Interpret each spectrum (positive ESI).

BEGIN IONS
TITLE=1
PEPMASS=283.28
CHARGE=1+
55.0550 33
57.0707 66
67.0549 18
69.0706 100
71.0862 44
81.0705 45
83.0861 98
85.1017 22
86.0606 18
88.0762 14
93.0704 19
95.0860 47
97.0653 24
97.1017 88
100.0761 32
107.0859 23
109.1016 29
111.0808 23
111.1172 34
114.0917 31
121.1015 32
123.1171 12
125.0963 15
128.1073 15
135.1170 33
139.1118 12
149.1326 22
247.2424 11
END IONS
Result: Low-mass fragments fit 83.0861 C6H11+, 81.0705 C6H9+, 71.0862 C5H11+. Retention time: 8.0 min.

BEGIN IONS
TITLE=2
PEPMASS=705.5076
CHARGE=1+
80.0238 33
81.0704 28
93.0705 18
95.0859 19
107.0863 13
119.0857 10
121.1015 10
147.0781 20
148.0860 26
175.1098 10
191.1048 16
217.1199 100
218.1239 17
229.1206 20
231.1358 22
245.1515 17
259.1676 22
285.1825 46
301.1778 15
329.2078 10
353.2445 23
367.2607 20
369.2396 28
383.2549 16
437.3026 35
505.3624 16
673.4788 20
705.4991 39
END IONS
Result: Low-mass fragments fit 119.0857 C9H11+, 107.0863 C8H11+, 95.0859 C7H11+, 93.0705 C7H9+, 81.0704 C6H9+. Retention time: 8.0 min.

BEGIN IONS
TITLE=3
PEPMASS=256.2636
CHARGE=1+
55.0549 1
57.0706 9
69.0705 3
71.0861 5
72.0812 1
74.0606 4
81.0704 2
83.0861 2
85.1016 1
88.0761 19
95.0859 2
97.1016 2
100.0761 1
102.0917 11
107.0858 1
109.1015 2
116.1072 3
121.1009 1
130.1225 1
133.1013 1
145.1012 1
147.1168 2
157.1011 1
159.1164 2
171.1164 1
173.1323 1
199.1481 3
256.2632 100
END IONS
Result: Low-mass fragments fit 130.1225 C7H16NO+, 116.1072 C6H14NO+, 102.0917 C5H12NO+, 100.0761 C5H10NO+, 97.1016 C7H13+, 88.0761 C4H10NO+, 85.1016 C6H13+, 83.0861 C6H11+, 74.0606 C3H8NO+, 72.0812 C4H10N+, 71.0861 C5H11+, 69.0705 C5H9+, 55.0549 C4H7+. Retention time: 8.0 min.

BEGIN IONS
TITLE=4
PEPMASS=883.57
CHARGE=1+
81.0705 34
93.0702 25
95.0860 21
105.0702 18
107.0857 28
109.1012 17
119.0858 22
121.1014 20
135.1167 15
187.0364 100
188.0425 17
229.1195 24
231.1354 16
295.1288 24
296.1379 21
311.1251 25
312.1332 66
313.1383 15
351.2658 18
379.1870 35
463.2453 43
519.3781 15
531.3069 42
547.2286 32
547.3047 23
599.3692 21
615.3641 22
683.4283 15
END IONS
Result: Low-mass fragments fit 119.0858 C9H11+, 109.1012 C8H13+, 107.0857 C8H11+, 105.0702 C8H9+, 95.0860 C7H11+, 93.0702 C7H9+, 81.0705 C6H9+. Retention time: 8.0 min.

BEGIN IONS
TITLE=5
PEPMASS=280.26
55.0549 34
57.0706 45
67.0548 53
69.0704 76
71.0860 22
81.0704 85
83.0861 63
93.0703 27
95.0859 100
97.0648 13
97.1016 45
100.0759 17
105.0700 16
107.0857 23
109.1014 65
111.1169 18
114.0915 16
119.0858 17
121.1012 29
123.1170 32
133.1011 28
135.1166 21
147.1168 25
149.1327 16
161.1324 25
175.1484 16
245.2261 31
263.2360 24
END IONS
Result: Low-mass fragments fit 71.0860 C5H11+, 69.0704 C5H9+, 67.0548 C5H7+. Retention time: 8.0 min.

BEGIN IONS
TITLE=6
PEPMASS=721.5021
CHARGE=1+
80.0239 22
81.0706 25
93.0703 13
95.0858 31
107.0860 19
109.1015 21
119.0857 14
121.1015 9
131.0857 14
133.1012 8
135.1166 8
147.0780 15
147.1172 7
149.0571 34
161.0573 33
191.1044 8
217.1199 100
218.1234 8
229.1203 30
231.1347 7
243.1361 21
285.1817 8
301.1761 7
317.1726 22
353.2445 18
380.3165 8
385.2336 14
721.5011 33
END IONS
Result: Low-mass fragments fit 147.1172 C11H15+, 131.0857 C10H11+, 119.0857 C9H11+, 109.1015 C8H13+, 107.0860 C8H11+, 95.0858 C7H11+, 93.0703 C7H9+, 81.0706 C6H9+. Retention time: 8.0 min.

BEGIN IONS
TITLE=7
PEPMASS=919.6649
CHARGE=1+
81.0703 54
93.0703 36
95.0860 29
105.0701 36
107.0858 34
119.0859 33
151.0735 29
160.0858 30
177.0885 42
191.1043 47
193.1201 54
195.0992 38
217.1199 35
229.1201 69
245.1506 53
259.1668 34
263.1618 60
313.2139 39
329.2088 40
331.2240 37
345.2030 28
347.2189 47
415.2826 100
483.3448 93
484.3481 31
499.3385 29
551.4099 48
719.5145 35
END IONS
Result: Low-mass fragments fit 119.0859 C9H11+, 107.0858 C8H11+, 105.0701 C8H9+, 95.0860 C7H11+, 93.0703 C7H9+, 81.0703 C6H9+. Retention time: 8.0 min.

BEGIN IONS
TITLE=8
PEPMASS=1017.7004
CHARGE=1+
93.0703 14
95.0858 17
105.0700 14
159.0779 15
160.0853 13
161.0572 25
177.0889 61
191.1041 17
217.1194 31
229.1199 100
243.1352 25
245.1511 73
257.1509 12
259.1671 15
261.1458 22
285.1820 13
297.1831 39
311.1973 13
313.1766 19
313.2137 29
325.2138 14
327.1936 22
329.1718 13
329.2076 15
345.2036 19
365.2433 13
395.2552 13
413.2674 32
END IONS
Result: Low-mass fragments fit 105.0700 C8H9+, 95.0858 C7H11+, 93.0703 C7H9+. Retention time: 8.0 min.

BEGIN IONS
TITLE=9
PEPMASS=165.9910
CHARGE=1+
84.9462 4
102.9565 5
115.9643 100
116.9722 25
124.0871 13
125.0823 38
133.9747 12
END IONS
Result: Reads as inorganic or metal-containing ion. Confidence 0.80. Retention time: 8.0 min.

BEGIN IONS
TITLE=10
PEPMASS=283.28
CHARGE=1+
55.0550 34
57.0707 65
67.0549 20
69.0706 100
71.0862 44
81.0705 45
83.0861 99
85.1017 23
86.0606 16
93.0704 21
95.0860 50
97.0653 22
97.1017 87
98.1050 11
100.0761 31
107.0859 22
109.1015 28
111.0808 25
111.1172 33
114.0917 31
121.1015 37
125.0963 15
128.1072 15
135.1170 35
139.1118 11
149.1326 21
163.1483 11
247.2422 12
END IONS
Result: Low-mass fragments fit 83.0861 C6H11+, 81.0705 C6H9+, 71.0862 C5H11+. Retention time: 8.0 min.

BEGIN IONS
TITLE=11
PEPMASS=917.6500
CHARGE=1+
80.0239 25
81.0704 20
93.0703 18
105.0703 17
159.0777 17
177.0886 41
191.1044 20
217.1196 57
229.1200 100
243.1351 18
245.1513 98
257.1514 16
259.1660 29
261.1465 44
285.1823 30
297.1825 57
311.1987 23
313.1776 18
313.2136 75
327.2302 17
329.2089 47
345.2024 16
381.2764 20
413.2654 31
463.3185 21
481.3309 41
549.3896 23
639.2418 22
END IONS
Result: Low-mass fragments fit 105.0703 C8H9+, 93.0703 C7H9+, 81.0704 C6H9+. Retention time: 8.1 min.

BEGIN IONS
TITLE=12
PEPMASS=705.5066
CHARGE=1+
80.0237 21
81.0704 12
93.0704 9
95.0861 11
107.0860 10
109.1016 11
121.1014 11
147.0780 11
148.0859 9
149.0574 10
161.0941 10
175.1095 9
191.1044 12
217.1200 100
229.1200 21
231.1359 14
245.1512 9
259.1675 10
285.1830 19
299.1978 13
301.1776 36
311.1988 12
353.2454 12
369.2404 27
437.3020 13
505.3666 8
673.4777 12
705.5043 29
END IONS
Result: Low-mass fragments fit 109.1016 C8H13+, 107.0860 C8H11+, 95.0861 C7H11+, 93.0704 C7H9+, 81.0704 C6H9+. Retention time: 8.1 min.

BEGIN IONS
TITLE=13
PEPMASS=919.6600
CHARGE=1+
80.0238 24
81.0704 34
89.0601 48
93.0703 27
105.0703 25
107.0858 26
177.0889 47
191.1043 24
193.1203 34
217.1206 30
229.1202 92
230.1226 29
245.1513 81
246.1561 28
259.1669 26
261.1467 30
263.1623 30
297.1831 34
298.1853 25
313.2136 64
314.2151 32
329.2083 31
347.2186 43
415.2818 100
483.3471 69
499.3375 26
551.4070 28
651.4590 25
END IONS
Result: Low-mass fragments fit 107.0858 C8H11+, 105.0703 C8H9+, 93.0703 C7H9+, 89.0601 C4H9O2+, 81.0704 C6H9+. Retention time: 8.1 min.

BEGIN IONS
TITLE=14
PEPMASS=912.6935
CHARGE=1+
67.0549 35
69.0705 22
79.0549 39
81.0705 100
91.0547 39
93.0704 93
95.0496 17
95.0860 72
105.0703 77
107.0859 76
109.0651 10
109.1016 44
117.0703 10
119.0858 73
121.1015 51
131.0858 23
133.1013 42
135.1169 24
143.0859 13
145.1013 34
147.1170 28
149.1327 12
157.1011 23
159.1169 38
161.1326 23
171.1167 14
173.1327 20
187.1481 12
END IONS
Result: Low-mass fragments fit 173.1327 C13H17+, 171.1167 C13H15+, 161.1326 C12H17+, 159.1169 C12H15+, 157.1011 C12H13+, 149.1327 C11H17+, 147.1170 C11H15+, 145.1013 C11H13+, 143.0859 C11H11+, 131.0858 C10H11+, 119.0858 C9H11+, 117.0703 C9H9+, 109.1016 C8H13+, 109.0651 C7H9O+, 107.0859 C8H11+, 105.0703 C8H9+, 95.0860 C7H11+, 95.0496 C6H7O+, 93.0704 C7H9+, 91.0547 C7H7+, 81.0705 C6H9+, 79.0549 C6H7+, 69.0705 C5H9+. Retention time: 8.1 min.

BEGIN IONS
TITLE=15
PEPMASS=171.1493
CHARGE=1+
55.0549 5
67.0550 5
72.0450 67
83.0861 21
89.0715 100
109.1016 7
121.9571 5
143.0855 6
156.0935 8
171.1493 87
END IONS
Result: Low-mass fragments fit 109.1016 C8H13+, 89.0715 C3H9N2O+, 83.0861 C6H11+, 72.0450 C3H6NO+. Retention time: 8.1 min.

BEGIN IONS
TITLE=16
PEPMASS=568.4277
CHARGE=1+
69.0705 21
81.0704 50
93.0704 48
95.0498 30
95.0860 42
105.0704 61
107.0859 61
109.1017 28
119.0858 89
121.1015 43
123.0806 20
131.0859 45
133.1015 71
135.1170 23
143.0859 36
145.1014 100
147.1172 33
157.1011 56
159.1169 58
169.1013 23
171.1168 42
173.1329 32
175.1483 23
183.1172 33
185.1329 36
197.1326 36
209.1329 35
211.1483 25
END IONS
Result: Low-mass fragments fit 173.1329 C13H17+, 171.1168 C13H15+, 169.1013 C13H13+, 159.1169 C12H15+, 157.1011 C12H13+, 147.1172 C11H15+, 145.1014 C11H13+, 143.0859 C11H11+, 131.0859 C10H11+, 123.0806 C8H11O+, 119.0858 C9H11+, 109.1017 C8H13+, 107.0859 C8H11+, 105.0704 C8H9+, 95.0860 C7H11+, 95.0498 C6H7O+, 93.0704 C7H9+, 81.0704 C6H9+, 69.0705 C5H9+. Retention time: 8.1 min.

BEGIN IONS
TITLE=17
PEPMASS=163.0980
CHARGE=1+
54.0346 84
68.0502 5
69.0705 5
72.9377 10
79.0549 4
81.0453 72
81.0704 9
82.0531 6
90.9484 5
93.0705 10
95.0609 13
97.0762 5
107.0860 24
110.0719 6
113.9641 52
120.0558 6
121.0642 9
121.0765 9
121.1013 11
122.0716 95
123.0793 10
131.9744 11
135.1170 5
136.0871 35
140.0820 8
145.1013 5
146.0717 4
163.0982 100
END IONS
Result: Low-mass fragments fit 136.0871 C7H10N3+, 122.0716 C6H8N3+, 121.0765 C7H9N2+, 120.0558 C6H6N3+, 110.0719 C5H8N3+, 107.0860 C8H11+, 95.0609 C5H7N2+, 93.0705 C7H9+, 81.0453 C4H5N2+. Retention time: 8.1 min.

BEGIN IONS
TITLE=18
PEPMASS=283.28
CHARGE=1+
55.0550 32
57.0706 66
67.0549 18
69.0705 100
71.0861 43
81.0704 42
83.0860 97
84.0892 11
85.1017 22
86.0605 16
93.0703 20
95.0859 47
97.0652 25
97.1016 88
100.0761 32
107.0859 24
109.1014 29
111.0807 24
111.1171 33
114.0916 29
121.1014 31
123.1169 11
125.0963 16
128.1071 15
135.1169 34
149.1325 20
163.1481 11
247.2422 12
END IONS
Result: Low-mass fragments fit 83.0860 C6H11+, 81.0704 C6H9+, 71.0861 C5H11+, 69.0705 C5H9+, 67.0549 C5H7+. Retention time: 8.1 min.

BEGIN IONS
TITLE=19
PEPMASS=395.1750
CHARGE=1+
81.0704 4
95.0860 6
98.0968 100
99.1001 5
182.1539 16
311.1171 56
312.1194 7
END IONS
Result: Low-mass fragments fit 98.0968 C6H12N+, 95.0860 C7H11+. Retention time: 8.1 min.

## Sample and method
Sample origin: Euphorbiaceae
Instrument: Q-Exactive Plus
Preparation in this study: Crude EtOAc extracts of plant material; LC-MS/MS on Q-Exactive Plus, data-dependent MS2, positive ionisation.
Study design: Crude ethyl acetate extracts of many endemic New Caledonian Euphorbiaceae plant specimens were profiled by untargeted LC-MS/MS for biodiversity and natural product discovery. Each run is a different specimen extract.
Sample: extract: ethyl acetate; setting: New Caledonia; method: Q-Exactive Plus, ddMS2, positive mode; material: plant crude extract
Data set: New Caledonian Euphorbiaceae part2
